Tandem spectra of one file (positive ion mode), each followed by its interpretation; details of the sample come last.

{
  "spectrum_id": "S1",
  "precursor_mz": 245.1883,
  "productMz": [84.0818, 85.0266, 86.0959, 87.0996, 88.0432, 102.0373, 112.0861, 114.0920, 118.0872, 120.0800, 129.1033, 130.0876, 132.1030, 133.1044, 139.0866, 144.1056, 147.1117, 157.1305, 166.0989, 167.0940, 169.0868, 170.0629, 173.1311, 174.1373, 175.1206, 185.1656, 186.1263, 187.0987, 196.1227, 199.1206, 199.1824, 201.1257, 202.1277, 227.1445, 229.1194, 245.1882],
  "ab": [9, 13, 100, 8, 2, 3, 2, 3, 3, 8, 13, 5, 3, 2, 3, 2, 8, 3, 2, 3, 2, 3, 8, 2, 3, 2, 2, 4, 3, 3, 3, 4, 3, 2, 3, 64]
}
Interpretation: [M+H]+ of C12H24N2O3; a weak lead is Leucylleucine, CC(C)CC(N)C(=O)NC(CC(C)C)C(=O)O or something close to it. Likely class: Carboxylic acids and derivatives. Eluted at 2.0 min.
Peaks:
245.1882: C12H25N2O3+ precursor
201.1257: C9H17N2O3+ (loss of C3H8)
173.1311: C8H17N2O2+ (loss of C4H8O)
130.0876: C6H12NO2+
129.1033: C6H13N2O+
86.0959: C5H12N+
84.0818: C5H10N+
Structure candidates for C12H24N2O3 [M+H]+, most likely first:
Leucylleucine, CC(C)CC(N)C(=O)NC(CC(C)C)C(=O)O 11%
Isoleucylisoleucine, CCC(C)C(N)C(=O)NC(C(=O)O)C(C)CC 6%
H-Leu-Ile-OH, CCC(C)C(NC(=O)C(N)CC(C)C)C(=O)O 6%
H-Ile-Leu-OH, CCC(C)C(N)C(=O)NC(CC(C)C)C(=O)O 3%
something else 74%

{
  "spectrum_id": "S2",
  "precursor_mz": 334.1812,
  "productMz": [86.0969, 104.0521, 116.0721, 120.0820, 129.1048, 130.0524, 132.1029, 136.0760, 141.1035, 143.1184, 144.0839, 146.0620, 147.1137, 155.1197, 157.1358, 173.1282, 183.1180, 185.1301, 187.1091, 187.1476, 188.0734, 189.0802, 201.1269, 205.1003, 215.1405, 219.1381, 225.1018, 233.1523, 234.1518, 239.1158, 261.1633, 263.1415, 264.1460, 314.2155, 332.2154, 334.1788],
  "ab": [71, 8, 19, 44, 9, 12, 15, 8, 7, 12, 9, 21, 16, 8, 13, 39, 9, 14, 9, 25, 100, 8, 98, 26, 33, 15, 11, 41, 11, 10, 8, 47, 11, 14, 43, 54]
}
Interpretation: C17H24N3O4+; most likely C17H23N3O4 as [M+H]+. No structure assigned. This scan alone may not settle the call. Eluted at 2.3 min.
Peaks:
334.1788: C17H24N3O4+ precursor
263.1415: C14H19N2O3+ (loss of C3H5NO)
261.1633: C15H21N2O2+ (loss of C2H3NO2)
234.1518: C14H20NO2+
215.1405: C10H19N2O3+
205.1003: C11H13N2O2+
188.0734: C11H10NO2+
187.1091: C8H15N2O3+
185.1301: C9H17N2O2+
183.1180: C14H15+
173.1282: C8H17N2O2+
157.1358: C8H17N2O+
155.1197: C8H15N2O+
147.1137: C6H15N2O2+
146.0620: C9H8NO+
143.1184: C7H15N2O+
141.1035: C7H13N2O+
136.0760: C8H10NO+
132.1029: C6H14NO2+
120.0820: C8H10N+
116.0721: C5H10NO2+
86.0969: C5H12N+

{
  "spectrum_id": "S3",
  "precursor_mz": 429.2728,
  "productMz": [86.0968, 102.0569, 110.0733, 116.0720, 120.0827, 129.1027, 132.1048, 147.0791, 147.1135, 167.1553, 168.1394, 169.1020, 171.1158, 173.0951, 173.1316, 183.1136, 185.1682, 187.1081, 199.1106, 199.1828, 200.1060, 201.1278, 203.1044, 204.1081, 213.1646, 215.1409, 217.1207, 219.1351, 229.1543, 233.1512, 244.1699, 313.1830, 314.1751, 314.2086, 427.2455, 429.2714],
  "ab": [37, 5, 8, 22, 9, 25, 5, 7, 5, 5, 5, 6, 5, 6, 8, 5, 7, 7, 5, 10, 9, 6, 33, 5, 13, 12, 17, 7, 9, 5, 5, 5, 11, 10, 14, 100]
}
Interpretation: C20H37N4O6+; most likely C20H36N4O6 as [M+H]+. No structure assigned. This scan alone may not settle the call. Eluted at 2.3 min.
Peaks:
429.2714: C20H37N4O6+ precursor
314.2086: C15H28N3O4+
233.1512: C10H21N2O4+
229.1543: C11H21N2O3+
219.1351: C9H19N2O4+
217.1207: C9H17N2O4+
215.1409: C10H19N2O3+
213.1646: C16H21+
203.1044: C8H15N2O4+
201.1278: C14H17O+
199.1828: C11H23N2O+
199.1106: C9H15N2O3+
187.1081: C8H15N2O3+
183.1136: C9H15N2O2+
169.1020: C13H13+
168.1394: C10H18NO+
167.1553: C10H19N2+
147.1135: C6H15N2O2+
129.1027: C6H13N2O+
120.0827: C8H10N+
116.0720: C5H10NO2+
102.0569: C4H8NO2+
86.0968: C5H12N+

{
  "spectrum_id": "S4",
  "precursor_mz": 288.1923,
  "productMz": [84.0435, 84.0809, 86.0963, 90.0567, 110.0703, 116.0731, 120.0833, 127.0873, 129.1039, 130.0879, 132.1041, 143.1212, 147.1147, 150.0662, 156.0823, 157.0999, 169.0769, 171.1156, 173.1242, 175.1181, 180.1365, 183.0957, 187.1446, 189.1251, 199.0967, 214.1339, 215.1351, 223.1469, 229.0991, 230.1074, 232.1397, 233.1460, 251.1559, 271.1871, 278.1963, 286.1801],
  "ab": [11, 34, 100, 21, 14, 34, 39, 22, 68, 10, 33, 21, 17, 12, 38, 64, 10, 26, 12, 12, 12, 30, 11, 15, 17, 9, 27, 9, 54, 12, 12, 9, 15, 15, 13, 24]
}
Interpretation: C13H26N3O4+; most likely C13H25N3O4 as [M+H]+. No structure assigned. Eluted at 2.3 min.
Peaks:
223.1469: C12H19N2O2+ (loss of CH7NO2)
189.1251: C8H17N2O3+ (loss of C5H9NO)
187.1446: C9H19N2O2+
180.1365: C6H18N3O3+
171.1156: C8H15N2O2+
156.0823: C11H10N+
150.0662: C7H8N3O+
147.1147: C6H15N2O2+
132.1041: C6H14NO2+
130.0879: C6H12NO2+
129.1039: C6H13N2O+
127.0873: C6H11N2O+
90.0567: C3H8NO2+
86.0963: C5H12N+
84.0809: C5H10N+
84.0435: C4H6NO+
Structure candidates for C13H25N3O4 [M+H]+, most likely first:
Gly-Val-Ile, CCC(C)C(NC(=O)C(NC(=O)CN)C(C)C)C(=O)O 10%
Gly-Ile-Val, CCC(C)C(NC(=O)CN)C(=O)NC(C(=O)O)C(C)C 5%
something else 85%

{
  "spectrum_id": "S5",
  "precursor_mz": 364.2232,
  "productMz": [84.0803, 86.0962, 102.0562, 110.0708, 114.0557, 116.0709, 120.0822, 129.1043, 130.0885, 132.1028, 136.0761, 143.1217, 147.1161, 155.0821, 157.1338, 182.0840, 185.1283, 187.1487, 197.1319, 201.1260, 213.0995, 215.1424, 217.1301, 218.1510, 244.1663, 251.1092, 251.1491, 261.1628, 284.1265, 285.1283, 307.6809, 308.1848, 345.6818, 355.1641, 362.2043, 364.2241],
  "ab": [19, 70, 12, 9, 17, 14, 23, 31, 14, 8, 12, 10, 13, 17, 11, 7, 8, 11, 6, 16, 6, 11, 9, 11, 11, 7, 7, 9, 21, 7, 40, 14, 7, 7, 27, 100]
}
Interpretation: Tentative composition C19H30N3O4+. This scan alone may not settle the call. Eluted at 2.2 min.
Peaks:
364.2241: C19H30N3O4+ precursor
261.1628: C15H21N2O2+
244.1663: C11H22N3O3+
218.1510: C9H20N3O3+
215.1424: C10H19N2O3+
201.1260: C9H17N2O3+
187.1487: C14H19+
185.1283: C9H17N2O2+
182.0840: C9H12NO3+
157.1338: C8H17N2O+
155.0821: C7H11N2O2+
136.0761: C8H10NO+
132.1028: C6H14NO2+
130.0885: C6H12NO2+
129.1043: C6H13N2O+
120.0822: C8H10N+
116.0709: C5H10NO2+
114.0557: C5H8NO2+
110.0708: C5H8N3+
102.0562: C4H8NO2+
86.0962: C5H12N+
84.0803: C5H10N+

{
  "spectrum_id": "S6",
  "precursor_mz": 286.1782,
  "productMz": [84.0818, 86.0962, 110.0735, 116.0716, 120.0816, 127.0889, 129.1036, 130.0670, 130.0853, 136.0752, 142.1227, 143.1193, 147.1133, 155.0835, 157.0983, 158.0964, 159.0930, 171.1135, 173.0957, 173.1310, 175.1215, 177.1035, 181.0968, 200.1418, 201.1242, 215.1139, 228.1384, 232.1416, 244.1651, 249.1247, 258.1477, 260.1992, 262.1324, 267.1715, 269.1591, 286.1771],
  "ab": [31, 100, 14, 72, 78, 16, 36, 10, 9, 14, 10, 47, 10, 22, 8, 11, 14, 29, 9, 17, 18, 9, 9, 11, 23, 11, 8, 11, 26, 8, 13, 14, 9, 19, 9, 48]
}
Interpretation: C13H24N3O4+; most likely C13H23N3O4 as [M+H]+. No structure assigned. Eluted at 2.1 min.
Peaks:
286.1771: C13H24N3O4+ precursor
258.1477: C11H20N3O4+ (loss of C2H4)
244.1651: C11H22N3O3+ (loss of C2H2O)
201.1242: C9H17N2O3+ (loss of C4H7NO)
200.1418: C9H18N3O2+ (loss of C4H6O2)
177.1035: C10H13N2O+
173.1310: C8H17N2O2+
171.1135: C8H15N2O2+
159.0930: C10H11N2+
158.0964: C11H12N+
157.0983: C7H13N2O2+
155.0835: C7H11N2O2+
147.1133: C6H15N2O2+
143.1193: C7H15N2O+
142.1227: C8H16NO+
136.0752: C8H10NO+
130.0670: C9H8N+
129.1036: C6H13N2O+
127.0889: C6H11N2O+
120.0816: C8H10N+
116.0716: C5H10NO2+
86.0962: C5H12N+
84.0818: C5H10N+
Structure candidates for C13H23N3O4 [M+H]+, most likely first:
CC(C)CC(N)C(=O)NCC(=O)N1CCCC1C(=O)O 32%
Gly-Leu-Pro, CC(C)CC(NC(=O)CN)C(=O)N1CCCC1C(=O)O 9%
Ile-Gly-Pro, CCC(C)C(N)C(=O)NCC(=O)N1CCCC1C(=O)O 8%
Gly-Ile-Pro, CCC(C)C(NC(=O)CN)C(=O)N1CCCC1C(=O)O 6%
something else 45%

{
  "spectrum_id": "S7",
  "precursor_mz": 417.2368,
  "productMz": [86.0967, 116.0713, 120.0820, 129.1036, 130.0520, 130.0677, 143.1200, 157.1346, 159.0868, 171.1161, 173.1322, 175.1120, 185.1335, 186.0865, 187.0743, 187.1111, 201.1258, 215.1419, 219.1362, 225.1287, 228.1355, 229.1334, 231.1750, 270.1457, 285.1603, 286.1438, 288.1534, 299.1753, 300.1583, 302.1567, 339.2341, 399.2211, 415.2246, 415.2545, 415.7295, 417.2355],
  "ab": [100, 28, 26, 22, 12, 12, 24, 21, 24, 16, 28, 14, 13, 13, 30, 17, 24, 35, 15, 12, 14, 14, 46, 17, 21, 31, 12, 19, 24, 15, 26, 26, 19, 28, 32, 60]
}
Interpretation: C18H33N4O7+; most likely C18H32N4O7 as [M+H]+. No structure assigned. This scan alone may not settle the call. Eluted at 2.3 min.
Peaks:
417.2355: C18H33N4O7+ precursor
300.1583: C13H22N3O5+
299.1753: C13H23N4O4+
270.1457: C12H20N3O4+
231.1750: C16H23O+
228.1355: C10H18N3O3+
225.1287: C16H17O+
219.1362: C9H19N2O4+
215.1419: C10H19N2O3+
201.1258: C9H17N2O3+
187.0743: C7H11N2O4+
185.1335: C14H17+
175.1120: C12H15O+
173.1322: C13H17+
157.1346: C8H17N2O+
143.1200: C7H15N2O+
130.0520: C5H8NO3+
129.1036: C6H13N2O+
120.0820: C8H10N+
116.0713: C5H10NO2+
86.0967: C5H12N+

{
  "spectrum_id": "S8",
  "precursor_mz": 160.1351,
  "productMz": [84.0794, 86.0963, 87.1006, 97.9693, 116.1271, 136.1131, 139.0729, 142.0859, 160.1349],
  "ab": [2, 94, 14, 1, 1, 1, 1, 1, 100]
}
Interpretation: Composition C8H18NO2+; not identified further. This scan alone may not settle the call. Eluted at 2.2 min.
Peaks:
160.1349: C8H18NO2+ precursor
86.0963: C5H12N+ (loss of C3H6O2)

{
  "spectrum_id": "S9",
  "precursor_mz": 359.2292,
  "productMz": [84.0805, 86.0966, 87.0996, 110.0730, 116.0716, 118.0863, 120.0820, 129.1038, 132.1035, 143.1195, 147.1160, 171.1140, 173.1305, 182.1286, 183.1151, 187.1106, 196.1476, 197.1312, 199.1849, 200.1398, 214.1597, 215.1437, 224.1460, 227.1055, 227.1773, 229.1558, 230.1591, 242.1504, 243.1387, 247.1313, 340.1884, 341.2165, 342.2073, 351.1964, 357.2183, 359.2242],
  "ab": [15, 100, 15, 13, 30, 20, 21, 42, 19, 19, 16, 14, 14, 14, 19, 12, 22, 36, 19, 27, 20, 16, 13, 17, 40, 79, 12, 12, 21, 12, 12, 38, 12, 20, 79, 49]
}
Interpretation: C16H31N4O5+; most likely C16H30N4O5 as [M+H]+. No structure assigned. This scan alone may not settle the call. Eluted at 2.1 min.
Peaks:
342.2073: C16H28N3O5+ (loss of NH3)
247.1313: C10H19N2O5+
242.1504: C11H20N3O3+
229.1558: C11H21N2O3+
227.1773: C12H23N2O2+
227.1055: C10H15N2O4+
214.1597: C15H20N+
200.1398: C9H18N3O2+
197.1312: C10H17N2O2+
187.1106: C8H15N2O3+
183.1151: C9H15N2O2+
182.1286: C9H16N3O+
173.1305: C8H17N2O2+
171.1140: C8H15N2O2+
143.1195: C7H15N2O+
132.1035: C6H14NO2+
129.1038: C6H13N2O+
120.0820: C8H10N+
118.0863: C5H12NO2+
116.0716: C5H10NO2+
110.0730: C5H8N3+
86.0966: C5H12N+
84.0805: C5H10N+

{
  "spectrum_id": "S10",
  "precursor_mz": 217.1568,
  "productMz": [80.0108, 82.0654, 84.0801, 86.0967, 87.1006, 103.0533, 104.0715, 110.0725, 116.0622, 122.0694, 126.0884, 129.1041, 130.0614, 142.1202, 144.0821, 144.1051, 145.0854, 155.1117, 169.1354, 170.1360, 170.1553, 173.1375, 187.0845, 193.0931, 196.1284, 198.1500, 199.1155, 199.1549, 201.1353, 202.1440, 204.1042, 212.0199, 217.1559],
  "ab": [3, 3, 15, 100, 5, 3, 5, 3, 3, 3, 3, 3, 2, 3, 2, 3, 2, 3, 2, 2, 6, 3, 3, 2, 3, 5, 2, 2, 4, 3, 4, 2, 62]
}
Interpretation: C10H21N2O3+; most likely C10H20N2O3 as [M+H]+. No structure assigned. This scan alone may not settle the call. Eluted at 2.1 min.
Peaks:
217.1559: C10H21N2O3+ precursor
104.0715: C4H10NO2+
86.0967: C5H12N+
84.0801: C5H10N+

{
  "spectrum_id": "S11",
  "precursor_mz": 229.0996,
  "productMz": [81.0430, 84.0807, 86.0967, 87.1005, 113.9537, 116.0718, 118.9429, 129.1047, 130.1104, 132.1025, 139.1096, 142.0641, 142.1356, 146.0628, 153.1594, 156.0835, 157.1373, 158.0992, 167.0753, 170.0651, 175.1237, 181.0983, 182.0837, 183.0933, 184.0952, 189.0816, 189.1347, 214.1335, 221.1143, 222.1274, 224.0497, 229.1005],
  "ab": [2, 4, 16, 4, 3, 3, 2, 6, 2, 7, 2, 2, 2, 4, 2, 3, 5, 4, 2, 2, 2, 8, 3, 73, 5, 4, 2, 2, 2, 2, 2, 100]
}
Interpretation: [M+H]+ of C13H12N2O2; best candidate, uncertain: CC1=NC(C(=O)O)Cc2c1[nH]c1ccccc21. This scan alone may not settle the call. Eluted at 2.3 min.
Peaks:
229.1005: C13H13N2O2+ precursor
183.0933: C12H11N2+ (loss of CH2O2)
Structure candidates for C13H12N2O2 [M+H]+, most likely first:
CC1=NC(C(=O)O)Cc2c1[nH]c1ccccc21 56%
something else 44%

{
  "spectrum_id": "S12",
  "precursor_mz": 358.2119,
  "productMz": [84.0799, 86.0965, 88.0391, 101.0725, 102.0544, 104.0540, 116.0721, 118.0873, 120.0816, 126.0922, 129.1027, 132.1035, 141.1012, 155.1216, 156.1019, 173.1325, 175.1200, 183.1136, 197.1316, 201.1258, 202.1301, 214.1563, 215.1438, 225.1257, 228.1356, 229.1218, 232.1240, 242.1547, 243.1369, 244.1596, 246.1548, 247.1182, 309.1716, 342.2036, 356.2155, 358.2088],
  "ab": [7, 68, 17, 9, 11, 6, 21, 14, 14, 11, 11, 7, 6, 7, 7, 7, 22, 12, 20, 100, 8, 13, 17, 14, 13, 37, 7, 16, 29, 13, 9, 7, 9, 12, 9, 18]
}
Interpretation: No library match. No confident formula. Fragments with one fitting formula: 120.0816 C8H10N+, 118.0873 C5H12NO2+, 116.0721 C5H10NO2+, 102.0544 C4H8NO2+, 101.0725 C4H9N2O+, 88.0391 C3H6NO2+, 86.0965 C5H12N+, 84.0799 C5H10N+. Eluted at 2.2 min.

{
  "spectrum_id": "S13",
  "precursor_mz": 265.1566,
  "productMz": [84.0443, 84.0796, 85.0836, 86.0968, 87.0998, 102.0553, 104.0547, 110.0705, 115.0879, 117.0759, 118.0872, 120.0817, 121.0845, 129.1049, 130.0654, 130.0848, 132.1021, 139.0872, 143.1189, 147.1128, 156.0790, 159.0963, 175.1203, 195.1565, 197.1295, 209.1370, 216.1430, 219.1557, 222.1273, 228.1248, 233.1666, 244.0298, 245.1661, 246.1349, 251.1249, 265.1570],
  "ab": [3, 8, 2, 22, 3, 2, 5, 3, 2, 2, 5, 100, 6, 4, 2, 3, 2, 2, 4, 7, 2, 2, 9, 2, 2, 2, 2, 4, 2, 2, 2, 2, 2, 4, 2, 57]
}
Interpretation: [M+H]+ of C14H20N2O3; probably Phenylalanylvaline, CC(C)C(NC(=O)C(N)Cc1ccccc1)C(=O)O or a near isomer. Eluted at 2.0 min.
Peaks:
265.1570: C14H21N2O3+ precursor
147.1128: C6H15N2O2+
143.1189: C7H15N2O+
120.0817: C8H10N+
118.0872: C5H12NO2+
86.0968: C5H12N+
Structure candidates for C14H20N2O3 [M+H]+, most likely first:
Phenylalanylvaline, CC(C)C(NC(=O)C(N)Cc1ccccc1)C(=O)O 87%
something else 13%

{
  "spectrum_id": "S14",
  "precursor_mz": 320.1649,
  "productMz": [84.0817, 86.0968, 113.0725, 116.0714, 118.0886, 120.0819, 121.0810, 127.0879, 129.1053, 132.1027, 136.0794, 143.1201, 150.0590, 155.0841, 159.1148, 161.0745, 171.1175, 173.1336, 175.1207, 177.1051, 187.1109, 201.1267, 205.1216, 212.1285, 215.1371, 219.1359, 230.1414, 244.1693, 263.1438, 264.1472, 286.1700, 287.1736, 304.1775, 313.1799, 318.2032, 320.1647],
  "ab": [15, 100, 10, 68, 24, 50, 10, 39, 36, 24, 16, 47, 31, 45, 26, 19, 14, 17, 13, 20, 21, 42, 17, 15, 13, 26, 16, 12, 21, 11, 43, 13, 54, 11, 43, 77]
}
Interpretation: Tentative composition C16H22N3O4+. This scan alone may not settle the call. Eluted at 2.3 min.
Peaks:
320.1647: C16H22N3O4+ precursor
212.1285: C11H18NO3+
205.1216: C8H17N2O4+
201.1267: C9H17N2O3+
187.1109: C8H15N2O3+
177.1051: C10H13N2O+
173.1336: C13H17+
171.1175: C13H15+
159.1148: C7H15N2O2+
155.0841: C7H11N2O2+
143.1201: C7H15N2O+
132.1027: C6H14NO2+
127.0879: C6H11N2O+
120.0819: C8H10N+
118.0886: C5H12NO2+
116.0714: C5H10NO2+
113.0725: C5H9N2O+
86.0968: C5H12N+
84.0817: C5H10N+
Structure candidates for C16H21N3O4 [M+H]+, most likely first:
Gly-Phe-Pro, NCC(=O)NC(Cc1ccccc1)C(=O)N1CCCC1C(=O)O 5%
Gly-Pro-Phe, NCC(=O)N1CCCC1C(=O)NC(Cc1ccccc1)C(=O)O 5%
something else 90%

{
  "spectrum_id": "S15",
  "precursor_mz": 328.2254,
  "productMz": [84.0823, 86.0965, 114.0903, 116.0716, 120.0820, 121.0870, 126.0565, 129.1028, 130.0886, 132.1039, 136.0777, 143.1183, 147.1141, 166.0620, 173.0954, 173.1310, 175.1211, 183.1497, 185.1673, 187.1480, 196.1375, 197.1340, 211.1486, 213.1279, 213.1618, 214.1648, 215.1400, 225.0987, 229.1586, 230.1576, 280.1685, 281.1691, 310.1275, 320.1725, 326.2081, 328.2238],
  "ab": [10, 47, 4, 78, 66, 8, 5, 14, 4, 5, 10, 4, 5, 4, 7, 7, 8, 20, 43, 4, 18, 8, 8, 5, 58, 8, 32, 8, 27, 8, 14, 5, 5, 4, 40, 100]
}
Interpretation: [M+H]+ of C16H29N3O4; a weak lead is Ile-Val-Pro, CCC(C)C(N)C(=O)NC(C(=O)N1CCCC1C(=O)O)C(C)C or something close to it. Eluted at 2.2 min.
Peaks:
328.2238: C16H30N3O4+ precursor
280.1685: C14H22N3O3+ (loss of C2H8O)
230.1576: C15H20NO+ (loss of CH10N2O3)
215.1400: C10H19N2O3+
213.1618: C11H21N2O2+
213.1279: C15H17O+
197.1340: C15H17+
187.1480: C14H19+
185.1673: C10H21N2O+
183.1497: C10H19N2O+
173.1310: C8H17N2O2+
166.0620: C7H8N3O2+
147.1141: C6H15N2O2+
143.1183: C7H15N2O+
136.0777: C8H10NO+
132.1039: C6H14NO2+
130.0886: C6H12NO2+
129.1028: C6H13N2O+
126.0565: C6H8NO2+
120.0820: C8H10N+
116.0716: C5H10NO2+
86.0965: C5H12N+
84.0823: C5H10N+
Structure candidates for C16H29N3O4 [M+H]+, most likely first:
Leu-Val-Pro, CC(C)CC(N)C(=O)NC(C(=O)N1CCCC1C(=O)O)C(C)C 6%
Ile-Val-Pro, CCC(C)C(N)C(=O)NC(C(=O)N1CCCC1C(=O)O)C(C)C 6%
something else 88%

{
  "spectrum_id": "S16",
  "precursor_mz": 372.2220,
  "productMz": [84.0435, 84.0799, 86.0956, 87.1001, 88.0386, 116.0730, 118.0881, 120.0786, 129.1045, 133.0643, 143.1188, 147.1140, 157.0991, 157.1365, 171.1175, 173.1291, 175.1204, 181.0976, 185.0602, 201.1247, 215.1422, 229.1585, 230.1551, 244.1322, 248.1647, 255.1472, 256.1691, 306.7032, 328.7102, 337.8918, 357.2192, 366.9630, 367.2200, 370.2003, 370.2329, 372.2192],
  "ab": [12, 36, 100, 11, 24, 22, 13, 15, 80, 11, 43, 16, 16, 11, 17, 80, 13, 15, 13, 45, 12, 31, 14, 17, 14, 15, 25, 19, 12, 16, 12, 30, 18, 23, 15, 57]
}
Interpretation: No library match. No confident formula. Fragments with one fitting formula: 129.1045 C6H13N2O+, 118.0881 C5H12NO2+, 116.0730 C5H10NO2+, 88.0386 C3H6NO2+, 86.0956 C5H12N+. Eluted at 2.2 min.

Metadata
Sample origin: Mus musculus
Instrument: maXis
Preparation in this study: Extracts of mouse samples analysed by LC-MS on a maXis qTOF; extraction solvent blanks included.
Model: MUP-uPA
Genotype: Cd8a knockout
Dataset: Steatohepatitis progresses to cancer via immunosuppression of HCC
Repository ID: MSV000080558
